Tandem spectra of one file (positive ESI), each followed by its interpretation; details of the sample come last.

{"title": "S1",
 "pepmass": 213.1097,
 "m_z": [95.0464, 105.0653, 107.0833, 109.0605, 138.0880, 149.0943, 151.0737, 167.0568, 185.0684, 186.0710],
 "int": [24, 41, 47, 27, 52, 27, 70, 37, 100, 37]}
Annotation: Losses from the precursor: CH2O2 + H2O to 149.0943. By mass alone: 105.0653 C3H9N2O2+. No formula scored well. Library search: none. Observed at 2.4 min.

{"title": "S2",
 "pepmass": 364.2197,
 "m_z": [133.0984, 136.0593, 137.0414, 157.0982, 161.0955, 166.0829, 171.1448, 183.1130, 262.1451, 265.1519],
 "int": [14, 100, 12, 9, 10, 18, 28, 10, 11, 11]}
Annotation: No formula scored well. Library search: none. Observed at 3.0 min.

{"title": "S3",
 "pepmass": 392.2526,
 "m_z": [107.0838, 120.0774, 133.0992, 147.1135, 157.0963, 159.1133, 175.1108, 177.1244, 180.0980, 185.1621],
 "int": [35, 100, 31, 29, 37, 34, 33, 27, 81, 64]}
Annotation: Tentative composition C21H34N3O4+. This scan alone may not settle the call. Observed at 3.7 min.
Peak assignments: 180.0980 C5H14N3O4+ | 175.1108 C12H15O+ | 159.1133 C7H15N2O2+ | 157.0963 C7H13N2O2+ | 147.1135 C6H15N2O2+ | 120.0774 C3H10N3O2+

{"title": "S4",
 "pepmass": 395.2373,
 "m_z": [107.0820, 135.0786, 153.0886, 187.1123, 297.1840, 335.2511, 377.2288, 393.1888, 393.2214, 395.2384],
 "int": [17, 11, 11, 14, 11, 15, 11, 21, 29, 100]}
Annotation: No formula scored well. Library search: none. Observed at 3.9 min.

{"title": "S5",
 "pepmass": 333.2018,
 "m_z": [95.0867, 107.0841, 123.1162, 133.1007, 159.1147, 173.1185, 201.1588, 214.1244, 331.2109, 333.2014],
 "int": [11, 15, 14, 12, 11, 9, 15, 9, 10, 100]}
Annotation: Tentative composition C18H30NaO4+. This scan alone may not settle the call. Observed at 5.2 min.

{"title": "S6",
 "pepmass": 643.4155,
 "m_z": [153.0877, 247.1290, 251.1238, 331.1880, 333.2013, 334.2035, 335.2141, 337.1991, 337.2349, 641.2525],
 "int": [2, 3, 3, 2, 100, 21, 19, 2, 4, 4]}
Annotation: Tentative composition C36H60NaO8+. This scan alone may not settle the call. Observed at 5.2 min.

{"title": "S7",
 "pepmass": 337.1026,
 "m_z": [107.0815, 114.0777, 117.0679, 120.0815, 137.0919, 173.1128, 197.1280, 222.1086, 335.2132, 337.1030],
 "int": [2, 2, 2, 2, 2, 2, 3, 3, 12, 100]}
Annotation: By mass alone: 120.0815 C8H10N+, 107.0815 C3H11N2O2+. Possible markers: 120.0815 (phenylalanine immonium). No formula scored well. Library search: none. Observed at 5.6 min.

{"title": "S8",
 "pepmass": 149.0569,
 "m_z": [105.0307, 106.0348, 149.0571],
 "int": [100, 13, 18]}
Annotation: The ion is C7H10NaO2+. This scan alone may not settle the call. Observed at 5.6 min.
Peak assignments: 149.0571 C7H10NaO2+ (precursor) | 105.0307 C5H6NaO+ loss of C2H4O

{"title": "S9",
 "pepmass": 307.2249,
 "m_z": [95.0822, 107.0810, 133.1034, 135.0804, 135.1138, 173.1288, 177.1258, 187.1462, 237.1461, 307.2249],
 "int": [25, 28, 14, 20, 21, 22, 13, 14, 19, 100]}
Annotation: The ion is C19H31O3+. This scan alone may not settle the call. Much of the strong signal is not assigned to this ion. Observed at 6.1 min.

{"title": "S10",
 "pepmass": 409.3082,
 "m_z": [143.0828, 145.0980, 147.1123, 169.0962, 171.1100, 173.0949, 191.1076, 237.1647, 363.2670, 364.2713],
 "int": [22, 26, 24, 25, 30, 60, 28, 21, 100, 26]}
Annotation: Tentative composition C28H41O2+. This scan alone may not settle the call. Much of the strong signal is not assigned to this ion. Observed at 7.1 min.

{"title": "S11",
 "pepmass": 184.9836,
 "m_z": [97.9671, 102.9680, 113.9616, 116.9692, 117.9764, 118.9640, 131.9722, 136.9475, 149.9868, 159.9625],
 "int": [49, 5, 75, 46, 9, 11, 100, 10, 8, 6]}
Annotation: Reads as inorganic or metal-containing ion. Observed at 12.9 min.

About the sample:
Species: Atta texana
Instrument: maXis
Extract: dichloromethane-methanol (2:1)
Setting: fungus garden layer A
Material: fungus garden
Method: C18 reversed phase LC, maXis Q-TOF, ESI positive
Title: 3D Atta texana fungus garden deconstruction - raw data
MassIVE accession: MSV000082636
